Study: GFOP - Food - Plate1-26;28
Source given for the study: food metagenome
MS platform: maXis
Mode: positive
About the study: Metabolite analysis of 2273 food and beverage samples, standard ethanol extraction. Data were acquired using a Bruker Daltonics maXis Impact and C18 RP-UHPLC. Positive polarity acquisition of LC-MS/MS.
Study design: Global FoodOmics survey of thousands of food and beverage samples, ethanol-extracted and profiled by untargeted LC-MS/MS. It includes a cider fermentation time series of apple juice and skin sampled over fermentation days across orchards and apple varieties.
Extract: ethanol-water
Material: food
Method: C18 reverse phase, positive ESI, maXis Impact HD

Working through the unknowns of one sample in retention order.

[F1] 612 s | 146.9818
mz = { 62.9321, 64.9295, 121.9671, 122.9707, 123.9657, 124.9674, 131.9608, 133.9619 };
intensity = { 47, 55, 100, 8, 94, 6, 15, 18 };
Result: Reads as inorganic or metal-containing ion. Estimated probability 0.80.

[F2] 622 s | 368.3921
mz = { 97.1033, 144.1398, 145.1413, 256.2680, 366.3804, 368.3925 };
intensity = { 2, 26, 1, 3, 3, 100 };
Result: C24H50NO+; most likely C24H49NO as [M+H]+. No structure assigned. A better scan would help confirm this. Estimated probability 0.74.
Chance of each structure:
N-hexadecyloctanamide, CCCCCCCCCCCCCCCCNC(=O)CCCCCCC as [M+H]+ 0.09
cethexonium, CCCCCCCCCCCCCCCC[N+](C)(C)C1CCCCC1O as [M]+ 0.03
not listed 0.88
Assigned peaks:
368.3925: C24H50NO+ precursor
144.1398: C8H18NO+

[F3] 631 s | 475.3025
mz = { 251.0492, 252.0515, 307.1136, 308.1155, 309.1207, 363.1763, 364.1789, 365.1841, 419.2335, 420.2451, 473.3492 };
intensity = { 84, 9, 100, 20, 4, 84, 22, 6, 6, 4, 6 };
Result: C28H44O4P+; most likely C28H43O4P as [M+H]+. No structure assigned.

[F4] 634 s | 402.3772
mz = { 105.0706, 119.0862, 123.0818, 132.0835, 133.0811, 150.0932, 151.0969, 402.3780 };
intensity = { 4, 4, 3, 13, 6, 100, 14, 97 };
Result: Ion formula probably C27H48NO+. A better scan would help confirm this. Estimated probability 0.69.
Chance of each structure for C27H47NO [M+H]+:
N-octadecyl-3-phenylpropanamide, CCCCCCCCCCCCCCCCCCNC(=O)CCc1ccccc1 0.11
CCCCCCCCCCCCCCCCCCNC(=O)c1ccc(CC)cc1 (in silico) 0.07
not listed 0.82
Assigned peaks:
402.3780: C27H48NO+ precursor
150.0932: C9H12NO+
119.0862: C9H11+
105.0706: C8H9+

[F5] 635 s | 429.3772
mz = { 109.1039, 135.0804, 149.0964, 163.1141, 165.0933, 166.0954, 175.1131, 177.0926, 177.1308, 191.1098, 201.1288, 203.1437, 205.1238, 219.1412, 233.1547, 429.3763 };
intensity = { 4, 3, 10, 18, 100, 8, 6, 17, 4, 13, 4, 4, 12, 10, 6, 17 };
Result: Ion formula probably C29H49O2+. A better scan would help confirm this. Much of the strong signal is not assigned to this ion.

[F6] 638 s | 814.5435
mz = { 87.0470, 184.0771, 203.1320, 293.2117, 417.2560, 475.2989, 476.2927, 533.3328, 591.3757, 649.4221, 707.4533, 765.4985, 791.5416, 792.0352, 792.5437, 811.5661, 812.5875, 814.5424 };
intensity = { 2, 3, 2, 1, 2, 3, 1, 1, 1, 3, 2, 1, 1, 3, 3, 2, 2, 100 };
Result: Ion formula probably C47H77NO8P+. A better scan would help confirm this.

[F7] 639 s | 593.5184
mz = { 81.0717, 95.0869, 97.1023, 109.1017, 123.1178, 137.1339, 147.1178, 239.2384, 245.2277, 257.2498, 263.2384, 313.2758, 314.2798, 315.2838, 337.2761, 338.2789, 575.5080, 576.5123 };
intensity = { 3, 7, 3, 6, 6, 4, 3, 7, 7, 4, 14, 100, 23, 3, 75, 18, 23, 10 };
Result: Ion formula probably C37H69O5+.
Assigned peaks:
575.5080: C37H67O4+
337.2761: C21H37O3+
313.2758: C19H37O3+
263.2384: C18H31O+
257.2498: C16H33O2+
245.2277: C18H29+
239.2384: C16H31O+
137.1339: C10H17+
123.1178: C9H15+
109.1017: C8H13+
95.0869: C7H11+

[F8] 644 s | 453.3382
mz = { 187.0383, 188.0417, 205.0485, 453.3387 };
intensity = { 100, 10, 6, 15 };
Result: Ion formula probably C28H46NaO3+.

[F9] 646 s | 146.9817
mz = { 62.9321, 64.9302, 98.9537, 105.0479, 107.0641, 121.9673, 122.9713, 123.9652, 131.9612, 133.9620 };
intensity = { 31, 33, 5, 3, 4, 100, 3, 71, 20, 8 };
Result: Reads as inorganic or metal-containing ion. Estimated probability 0.80.

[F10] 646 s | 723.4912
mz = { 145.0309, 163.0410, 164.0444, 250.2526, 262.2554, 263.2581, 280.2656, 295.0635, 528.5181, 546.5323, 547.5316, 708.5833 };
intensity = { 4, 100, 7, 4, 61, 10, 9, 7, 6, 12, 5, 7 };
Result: Ion formula probably C41H72O8P+. Another ion of the same compound would help confirm this. Much of the strong signal is not assigned to this ion.

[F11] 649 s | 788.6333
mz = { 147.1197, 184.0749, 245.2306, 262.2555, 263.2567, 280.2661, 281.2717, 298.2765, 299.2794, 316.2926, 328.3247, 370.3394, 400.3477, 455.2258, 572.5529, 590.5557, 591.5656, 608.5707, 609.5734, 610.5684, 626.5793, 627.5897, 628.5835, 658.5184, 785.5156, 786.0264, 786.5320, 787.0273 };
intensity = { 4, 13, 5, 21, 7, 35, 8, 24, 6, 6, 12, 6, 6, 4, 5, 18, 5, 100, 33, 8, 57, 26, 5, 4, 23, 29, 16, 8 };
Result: A weak lead: HexCer 38:1;O4, C44H85NO10, [M+H]+. Estimated probability 0.60.
Assigned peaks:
627.5897: C39H79O5+
626.5793: C38H76NO5+
590.5557: C38H72NO3+
328.3247: C20H42NO2+
298.2765: C18H36NO2+
280.2661: C18H34NO+
262.2555: C18H32N+
184.0749: C12H10NO+

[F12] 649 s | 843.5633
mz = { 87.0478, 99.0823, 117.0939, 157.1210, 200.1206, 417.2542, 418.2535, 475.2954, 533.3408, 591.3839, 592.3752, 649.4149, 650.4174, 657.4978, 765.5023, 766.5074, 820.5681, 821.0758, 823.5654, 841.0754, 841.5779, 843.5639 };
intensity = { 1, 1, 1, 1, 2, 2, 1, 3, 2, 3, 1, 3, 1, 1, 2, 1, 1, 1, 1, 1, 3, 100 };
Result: Ion formula probably C46H81N2NaO8P+. Another ion of the same compound would help confirm this. Estimated probability 0.67.

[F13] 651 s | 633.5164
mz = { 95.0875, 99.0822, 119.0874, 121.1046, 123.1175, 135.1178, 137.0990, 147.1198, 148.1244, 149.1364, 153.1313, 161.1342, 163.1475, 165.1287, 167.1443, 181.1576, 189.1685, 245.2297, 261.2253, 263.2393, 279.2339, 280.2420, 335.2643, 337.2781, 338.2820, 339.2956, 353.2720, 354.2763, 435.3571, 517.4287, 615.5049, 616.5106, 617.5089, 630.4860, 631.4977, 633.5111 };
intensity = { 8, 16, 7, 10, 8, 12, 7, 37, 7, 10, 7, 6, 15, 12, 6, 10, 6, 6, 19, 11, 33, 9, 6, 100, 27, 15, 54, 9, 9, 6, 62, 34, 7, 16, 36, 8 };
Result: Ion formula probably C39H69O6+. A better scan would help confirm this.

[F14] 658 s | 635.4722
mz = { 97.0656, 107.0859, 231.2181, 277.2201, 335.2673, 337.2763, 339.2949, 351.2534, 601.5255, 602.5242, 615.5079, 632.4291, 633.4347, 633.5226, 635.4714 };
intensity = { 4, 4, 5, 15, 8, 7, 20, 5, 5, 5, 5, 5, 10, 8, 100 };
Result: Ion formula probably C39H64NaO5+. A better scan would help confirm this.

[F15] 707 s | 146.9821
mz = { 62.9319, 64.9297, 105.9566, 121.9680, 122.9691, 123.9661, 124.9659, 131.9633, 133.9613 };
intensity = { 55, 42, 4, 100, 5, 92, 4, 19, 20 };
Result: Reads as inorganic or metal-containing ion. Estimated probability 0.80.

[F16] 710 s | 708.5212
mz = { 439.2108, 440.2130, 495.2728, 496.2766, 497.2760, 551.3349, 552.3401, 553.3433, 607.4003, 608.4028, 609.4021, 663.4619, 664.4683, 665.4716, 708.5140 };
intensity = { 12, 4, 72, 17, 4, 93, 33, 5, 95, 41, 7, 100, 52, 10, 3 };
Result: Mass differences fit C2H7N to 663.4619. Ranked ion formulas (unconfirmed): C37H75NO9P+ (93% of fragment height). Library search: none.
